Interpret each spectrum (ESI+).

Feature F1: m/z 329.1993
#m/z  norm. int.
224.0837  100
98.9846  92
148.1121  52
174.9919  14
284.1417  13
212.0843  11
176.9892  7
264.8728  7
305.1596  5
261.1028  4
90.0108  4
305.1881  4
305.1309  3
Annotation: Mass differences fit C2H7N to 284.1417. Small ions: 148.1121 C10H14N+. Retention 6.7 min.

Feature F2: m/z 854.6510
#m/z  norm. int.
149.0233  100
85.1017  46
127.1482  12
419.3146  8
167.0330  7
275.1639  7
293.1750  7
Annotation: Likely formula C26H42O4 ([2M+NH4]+, ion C52H88NO8+). Class: Benzene and substituted derivatives. Another ion of the same compound would help confirm this. Retention 6.7 min.
Peak assignments: 419.3146 C26H43O4+ | 293.1750 C17H25O4+ | 275.1639 C17H23O3+ | 149.0233 C8H5O3+ | 127.1482 C9H19+ | 85.1017 C6H13+

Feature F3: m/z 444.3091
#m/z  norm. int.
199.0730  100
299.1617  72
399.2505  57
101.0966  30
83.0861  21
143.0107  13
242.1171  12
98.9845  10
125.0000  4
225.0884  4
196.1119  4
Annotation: Likely formula C20H43O7P ([M+NH4]+, ion C20H47NO7P+). Retention 6.7 min.
Peak assignments: 399.2505 C18H40O7P+ (C2H7N lost) | 299.1617 C12H28O6P+ (C8H19NO lost) | 199.0730 C6H16O5P+ | 143.0107 C2H8O5P+ | 125.0000 C2H6O4P+ | 101.0966 C6H13O+ | 98.9845 H4O4P+ | 83.0861 C6H11+
Ranked candidates for C20H43O7P [M+NH4]+: CCCCCCOCCOP(=O)(OCCOCCCC)OCCOCCCC (in silico) 0.10 | something else 0.90

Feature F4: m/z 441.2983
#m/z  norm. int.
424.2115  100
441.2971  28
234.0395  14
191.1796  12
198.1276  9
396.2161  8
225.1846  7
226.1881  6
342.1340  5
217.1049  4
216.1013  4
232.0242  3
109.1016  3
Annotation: The ion is C26H42NaO4+. Another ion of the same compound would help confirm this. Some main peaks are unassigned, so the spectrum may be mixed. Retention 6.9 min.

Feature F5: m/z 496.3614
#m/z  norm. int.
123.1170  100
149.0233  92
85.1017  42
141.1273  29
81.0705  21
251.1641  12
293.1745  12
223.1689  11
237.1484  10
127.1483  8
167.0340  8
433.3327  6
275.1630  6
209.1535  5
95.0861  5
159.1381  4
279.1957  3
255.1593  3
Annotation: Ion formula probably C28H50NO6+. This scan alone may not settle the call. Retention 6.9 min.
Peak assignments: 433.3327 C27H45O4+ (CH5NO2 lost) | 293.1745 C17H25O4+ | 251.1641 C15H23O3+ | 237.1484 C14H21O3+ | 223.1689 C14H23O2+ | 209.1535 C13H21O2+ | 167.0340 C8H7O4+ | 159.1381 C9H19O2+ | 149.0233 C8H5O3+ | 141.1273 C9H17O+ | 127.1483 C9H19+ | 123.1170 C9H15+ | 95.0861 C7H11+ | 85.1017 C6H13+ | 81.0705 C6H9+

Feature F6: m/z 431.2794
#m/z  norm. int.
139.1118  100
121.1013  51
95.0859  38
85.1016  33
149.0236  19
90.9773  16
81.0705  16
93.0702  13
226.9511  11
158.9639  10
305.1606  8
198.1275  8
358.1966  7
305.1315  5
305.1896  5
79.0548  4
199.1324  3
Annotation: Candidate ion formulas, none certain: C26H39O5+ (score 0.83, explains 63%). The first would be C26H38O5 as [M+H]+. Under C26H39O5+: fragments: 149.0236 C8H5O3+, 139.1118 C9H15O+, 121.1013 C9H13+, 95.0859 C7H11+, 93.0702 C7H9+, 85.1016 C6H13+, 81.0705 C6H9+. Retention 6.9 min.

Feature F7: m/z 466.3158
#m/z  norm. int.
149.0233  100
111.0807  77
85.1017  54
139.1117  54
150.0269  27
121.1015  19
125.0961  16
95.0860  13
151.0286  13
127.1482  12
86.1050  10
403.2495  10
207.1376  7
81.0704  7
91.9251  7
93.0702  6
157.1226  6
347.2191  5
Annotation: Ion formula probably C26H44NO6+. Retention 6.9 min.
Peak assignments: 403.2495 C24H35O5+ (C2H9NO lost) | 207.1376 C13H19O2+ | 157.1226 C9H17O2+ | 149.0233 C8H5O3+ | 139.1117 C9H15O+ | 127.1482 C9H19+ | 125.0961 C8H13O+ | 121.1015 C9H13+ | 111.0807 C7H11O+ | 95.0860 C7H11+ | 93.0702 C7H9+ | 85.1017 C6H13+ | 81.0704 C6H9+

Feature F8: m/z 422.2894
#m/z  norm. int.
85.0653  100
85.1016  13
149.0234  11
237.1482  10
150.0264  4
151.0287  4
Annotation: Likely formula C24H36O5 ([M+NH4]+, ion C24H40NO5+). Retention 7.0 min.
Peak assignments: 237.1482 C14H21O3+ (C10H19NO2 lost) | 149.0234 C8H5O3+ | 85.1016 C6H13+ | 85.0653 C5H9O+

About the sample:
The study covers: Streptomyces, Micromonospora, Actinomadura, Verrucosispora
Acquired on: Q Exactive
Preparation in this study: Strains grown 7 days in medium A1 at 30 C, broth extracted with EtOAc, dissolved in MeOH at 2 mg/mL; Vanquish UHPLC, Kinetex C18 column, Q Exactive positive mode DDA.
Sample: material: bacterial culture crude extract; time: 7 days; extract: ethyl acetate; method: Q Exactive, C18, positive mode; strain: PTE-072; medium: medium A1
Data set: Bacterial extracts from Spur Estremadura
